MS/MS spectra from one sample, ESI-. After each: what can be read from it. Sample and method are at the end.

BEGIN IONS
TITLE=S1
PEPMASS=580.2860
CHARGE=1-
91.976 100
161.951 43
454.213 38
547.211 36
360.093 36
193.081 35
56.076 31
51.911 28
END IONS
Tentative composition C24H48NNaO11P-. Another ion of the same compound would help confirm this. It comes off at 2.2 min. CE 27.5.

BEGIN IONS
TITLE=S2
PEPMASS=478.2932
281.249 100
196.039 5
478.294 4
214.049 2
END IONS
A weak lead: LPE 18:1, C23H46NO7P, [M-H]-. It comes off at 3.3 min. CE 27.5.
Peak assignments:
478.294 = C23H45NO7P- precursor
281.249 = C18H33O2-
196.039 = C5H11NO5P-

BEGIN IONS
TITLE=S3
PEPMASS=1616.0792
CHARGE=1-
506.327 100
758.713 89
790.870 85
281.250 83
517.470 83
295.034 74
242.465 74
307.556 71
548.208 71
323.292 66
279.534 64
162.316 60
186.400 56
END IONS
Tentative composition C91H157O19P2-. Much of the strong signal is not assigned to this ion. It comes off at 3.4 min. CE 27.5.

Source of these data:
Source: Mus musculus
Acquired on: Thermo Q Exactive Orbitrap
Treatment: vehicle
Material: blood plasma
Medium: linoleic acid-enriched diet
Sample metadata: sample source: Plasma; chromatography: Reversed phase; Thermo Acclaim C30 (150 x 2.1mm,3um); diet: LA
Data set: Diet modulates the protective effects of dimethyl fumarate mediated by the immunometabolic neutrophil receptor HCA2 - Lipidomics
